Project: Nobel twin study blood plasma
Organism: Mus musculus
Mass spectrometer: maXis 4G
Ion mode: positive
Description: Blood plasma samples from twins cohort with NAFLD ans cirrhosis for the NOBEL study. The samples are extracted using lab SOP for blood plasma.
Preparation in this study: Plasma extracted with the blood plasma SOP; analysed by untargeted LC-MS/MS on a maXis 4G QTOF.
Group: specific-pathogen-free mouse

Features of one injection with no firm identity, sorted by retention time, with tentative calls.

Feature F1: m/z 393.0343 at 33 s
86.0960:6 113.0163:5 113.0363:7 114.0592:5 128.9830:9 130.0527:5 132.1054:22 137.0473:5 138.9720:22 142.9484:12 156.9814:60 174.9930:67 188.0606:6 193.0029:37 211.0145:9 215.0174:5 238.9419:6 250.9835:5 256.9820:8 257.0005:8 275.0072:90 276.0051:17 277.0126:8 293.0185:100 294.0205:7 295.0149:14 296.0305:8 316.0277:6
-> Likely metal adduct ion.

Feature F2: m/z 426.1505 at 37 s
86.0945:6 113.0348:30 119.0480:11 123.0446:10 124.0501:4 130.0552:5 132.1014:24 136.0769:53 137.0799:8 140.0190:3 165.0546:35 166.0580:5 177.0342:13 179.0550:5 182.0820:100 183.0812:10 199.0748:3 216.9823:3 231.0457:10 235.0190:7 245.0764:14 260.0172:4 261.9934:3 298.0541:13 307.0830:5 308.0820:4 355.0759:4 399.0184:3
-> Best ion formula, uncertain: C18H24N3O9+.
Chance of each structure for C18H23N3O9 [M+H]+: Glu-Asp-Tyr, NC(CCC(=O)O)C(=O)NC(CC(=O)O)C(=O)NC(Cc1ccc(O)cc1)C(=O)O, p=15% | Asp-Glu-Tyr, NC(CC(=O)O)C(=O)NC(CCC(=O)O)C(=O)NC(Cc1ccc(O)cc1)C(=O)O, p=8% | something else, p=77%
Peak formulas, by exact mass: 307.0830 C15H15O7+ | 183.0812 C13H11O+ | 182.0820 C9H12NO3+ | 179.0550 C6H11O6+ | 165.0546 C9H9O3+ | 136.0769 C8H10NO+ | 123.0446 C7H7O2+ | 119.0480 C6H5N3+• | 113.0348 C4H5N2O2+

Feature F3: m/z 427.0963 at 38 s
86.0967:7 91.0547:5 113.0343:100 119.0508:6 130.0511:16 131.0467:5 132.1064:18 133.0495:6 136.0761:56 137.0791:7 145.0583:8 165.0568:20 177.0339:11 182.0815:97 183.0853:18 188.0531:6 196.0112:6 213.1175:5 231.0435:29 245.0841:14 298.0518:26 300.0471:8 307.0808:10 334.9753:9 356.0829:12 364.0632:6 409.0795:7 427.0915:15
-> Low-mass fragments fit 136.0761 C8H10NO+, 130.0511 C5H8NO3+, 91.0547 C7H7+, 86.0967 C5H12N+. No formula scored well. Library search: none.

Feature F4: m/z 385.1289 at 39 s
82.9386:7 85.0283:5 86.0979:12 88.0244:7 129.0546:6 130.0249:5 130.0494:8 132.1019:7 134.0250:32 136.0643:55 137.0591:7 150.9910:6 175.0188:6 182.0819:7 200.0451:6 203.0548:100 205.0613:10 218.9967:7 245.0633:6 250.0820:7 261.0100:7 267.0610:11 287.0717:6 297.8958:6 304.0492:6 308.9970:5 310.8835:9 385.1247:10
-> [M+H]+ of C14H20N6O5S; best candidate, uncertain: S-adenosylhomocysteine, Nc1ncnc2c1ncn2C1OC(CSCCC(N)C(=O)O)C(O)C1O. Class: 5'-deoxyribonucleosides.
Chance of each structure for C14H20N6O5S [M+H]+: S-adenosylhomocysteine, Nc1ncnc2c1ncn2C1OC(CSCCC(N)C(=O)O)C(O)C1O, p=58% | something else, p=42%
Peak formulas, by exact mass: 267.0610 C9H9N5O5+• | 245.0633 C6H9N6O5+ | 203.0548 C6H9N3O5+• | 182.0819 C9H12NO3+ | 136.0643 C7H8N2O+• | 134.0250 C7H4NO2+ | 132.1019 C6H14NO2+ | 130.0249 C3H4N3O3+ | 129.0546 C6H9O3+ | 85.0283 C4H5O2+

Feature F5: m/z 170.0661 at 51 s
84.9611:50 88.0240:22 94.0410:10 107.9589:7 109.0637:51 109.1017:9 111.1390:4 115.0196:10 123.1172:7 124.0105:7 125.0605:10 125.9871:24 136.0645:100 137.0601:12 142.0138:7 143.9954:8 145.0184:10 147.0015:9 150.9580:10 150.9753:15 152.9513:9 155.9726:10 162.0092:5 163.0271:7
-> No formula scored well. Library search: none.

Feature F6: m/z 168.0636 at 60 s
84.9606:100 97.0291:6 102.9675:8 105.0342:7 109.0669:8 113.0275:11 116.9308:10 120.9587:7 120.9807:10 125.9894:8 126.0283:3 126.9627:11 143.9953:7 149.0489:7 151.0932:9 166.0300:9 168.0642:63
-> Best ion formula, uncertain: C6H11NNaO3+. Another ion of the same compound would help confirm this. Much of the strong signal is not assigned to this ion.

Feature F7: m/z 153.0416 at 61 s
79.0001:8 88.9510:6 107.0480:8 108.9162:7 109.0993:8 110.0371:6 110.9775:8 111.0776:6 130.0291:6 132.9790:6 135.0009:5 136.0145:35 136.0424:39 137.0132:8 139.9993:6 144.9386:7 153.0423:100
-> Precursor loses NH3 to 136.0145, HNCO to 110.0371. No formula scored well. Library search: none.

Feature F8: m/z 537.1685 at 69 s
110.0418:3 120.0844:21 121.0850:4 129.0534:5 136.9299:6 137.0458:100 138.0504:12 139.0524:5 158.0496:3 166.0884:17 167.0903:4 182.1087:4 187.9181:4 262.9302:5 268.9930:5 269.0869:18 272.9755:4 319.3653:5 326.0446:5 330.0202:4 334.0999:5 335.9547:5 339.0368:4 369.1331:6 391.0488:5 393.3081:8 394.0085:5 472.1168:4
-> Best ion formula, uncertain: C20H25N8O10+.
Peak formulas, by exact mass: 369.1331 C17H17N6O4+ | 334.0999 C10H16N5O8+

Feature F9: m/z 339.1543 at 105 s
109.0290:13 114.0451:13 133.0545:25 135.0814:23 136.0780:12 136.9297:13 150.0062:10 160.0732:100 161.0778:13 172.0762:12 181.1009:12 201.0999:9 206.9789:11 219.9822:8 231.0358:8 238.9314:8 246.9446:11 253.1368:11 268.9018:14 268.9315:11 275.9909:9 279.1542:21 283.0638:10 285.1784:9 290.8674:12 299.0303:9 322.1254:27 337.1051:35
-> Low-mass fragments fit 135.0814 C9H11O+, 109.0290 C6H5O2+. No formula scored well. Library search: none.

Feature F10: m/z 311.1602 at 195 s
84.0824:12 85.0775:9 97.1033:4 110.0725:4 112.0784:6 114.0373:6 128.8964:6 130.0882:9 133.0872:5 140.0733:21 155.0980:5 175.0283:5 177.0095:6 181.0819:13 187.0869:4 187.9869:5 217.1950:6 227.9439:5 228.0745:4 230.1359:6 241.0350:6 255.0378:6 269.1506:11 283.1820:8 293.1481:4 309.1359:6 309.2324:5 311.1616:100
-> Best ion formula, uncertain: C15H23N2O5+. The call may need more than this one scan.

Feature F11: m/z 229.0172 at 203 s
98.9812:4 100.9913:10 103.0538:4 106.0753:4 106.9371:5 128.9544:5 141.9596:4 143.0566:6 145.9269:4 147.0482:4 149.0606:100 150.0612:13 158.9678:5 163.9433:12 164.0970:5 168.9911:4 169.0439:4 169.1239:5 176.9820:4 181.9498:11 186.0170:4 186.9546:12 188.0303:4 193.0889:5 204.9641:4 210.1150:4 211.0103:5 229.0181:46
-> Precursor loses SO3 to 149.0606. Ranked ion formulas (unconfirmed): C9H9O5S+ (score 0.17, explains 17%). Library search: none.

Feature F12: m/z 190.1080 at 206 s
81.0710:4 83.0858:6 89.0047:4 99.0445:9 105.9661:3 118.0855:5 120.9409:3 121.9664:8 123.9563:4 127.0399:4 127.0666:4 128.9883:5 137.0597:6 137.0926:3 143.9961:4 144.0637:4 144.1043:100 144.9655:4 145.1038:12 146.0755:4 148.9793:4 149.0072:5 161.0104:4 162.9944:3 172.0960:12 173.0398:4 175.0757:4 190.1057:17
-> Best ion formula, uncertain: C8H16NO4+. The call may need more than this one scan.

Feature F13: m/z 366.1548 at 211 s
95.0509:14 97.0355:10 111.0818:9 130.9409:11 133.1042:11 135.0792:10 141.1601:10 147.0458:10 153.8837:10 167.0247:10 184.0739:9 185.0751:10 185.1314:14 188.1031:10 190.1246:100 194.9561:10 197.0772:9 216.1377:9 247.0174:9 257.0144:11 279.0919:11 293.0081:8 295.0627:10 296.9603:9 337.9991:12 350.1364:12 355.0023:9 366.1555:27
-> Precursor loses C6H8O6 to 190.1246. No formula scored well. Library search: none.

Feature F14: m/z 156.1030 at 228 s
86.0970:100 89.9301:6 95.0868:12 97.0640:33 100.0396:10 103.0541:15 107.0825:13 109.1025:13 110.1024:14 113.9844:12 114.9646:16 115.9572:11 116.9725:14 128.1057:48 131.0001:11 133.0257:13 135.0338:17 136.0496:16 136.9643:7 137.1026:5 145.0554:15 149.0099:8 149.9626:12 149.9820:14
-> Low-mass fragments fit 100.0396 C4H6NO2+, 86.0970 C5H12N+. No formula scored well. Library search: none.

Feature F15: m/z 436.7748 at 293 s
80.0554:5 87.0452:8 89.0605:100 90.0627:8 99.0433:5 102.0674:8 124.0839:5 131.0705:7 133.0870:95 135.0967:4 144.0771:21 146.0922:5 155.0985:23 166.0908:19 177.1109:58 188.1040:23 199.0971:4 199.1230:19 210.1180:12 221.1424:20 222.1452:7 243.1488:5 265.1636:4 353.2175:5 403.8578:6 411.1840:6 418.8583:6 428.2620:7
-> Low-mass fragments fit 144.0771 C5H10N3O2+, 133.0870 C6H13O3+, 89.0605 C4H9O2+. No formula scored well. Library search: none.

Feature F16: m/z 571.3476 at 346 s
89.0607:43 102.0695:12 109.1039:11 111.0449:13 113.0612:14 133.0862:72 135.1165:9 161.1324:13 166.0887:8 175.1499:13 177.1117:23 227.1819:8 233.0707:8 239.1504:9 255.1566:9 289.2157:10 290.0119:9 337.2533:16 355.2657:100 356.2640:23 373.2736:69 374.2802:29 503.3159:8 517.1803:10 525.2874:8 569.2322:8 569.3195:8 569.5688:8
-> The ion is C30H51O10+.

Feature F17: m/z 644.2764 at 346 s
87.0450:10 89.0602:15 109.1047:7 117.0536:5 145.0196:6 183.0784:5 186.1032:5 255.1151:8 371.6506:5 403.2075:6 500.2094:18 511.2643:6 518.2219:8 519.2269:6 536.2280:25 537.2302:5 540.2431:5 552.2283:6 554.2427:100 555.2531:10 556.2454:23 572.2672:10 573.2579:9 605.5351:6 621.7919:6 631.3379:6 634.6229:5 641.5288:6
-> Low-mass fragments fit 89.0602 C4H9O2+, 87.0450 C4H7O2+. No formula scored well. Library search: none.

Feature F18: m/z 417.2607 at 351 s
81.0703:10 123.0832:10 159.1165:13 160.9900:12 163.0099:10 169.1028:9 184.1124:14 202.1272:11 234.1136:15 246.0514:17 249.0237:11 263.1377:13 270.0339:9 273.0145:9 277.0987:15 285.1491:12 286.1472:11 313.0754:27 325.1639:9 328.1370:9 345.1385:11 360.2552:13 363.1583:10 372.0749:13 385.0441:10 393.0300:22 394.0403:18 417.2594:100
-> Low-mass fragments fit 81.0703 C6H9+. No formula scored well. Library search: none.

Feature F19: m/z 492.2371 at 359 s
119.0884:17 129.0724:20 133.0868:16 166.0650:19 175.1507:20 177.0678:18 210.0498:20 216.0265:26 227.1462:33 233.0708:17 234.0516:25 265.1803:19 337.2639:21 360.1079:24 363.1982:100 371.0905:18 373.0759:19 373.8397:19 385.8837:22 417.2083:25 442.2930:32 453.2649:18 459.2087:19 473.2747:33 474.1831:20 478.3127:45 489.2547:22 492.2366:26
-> Precursor loses C2H5NO2 to 417.2083. Low-mass fragments fit 133.0868 C6H13O3+. No formula scored well. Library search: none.
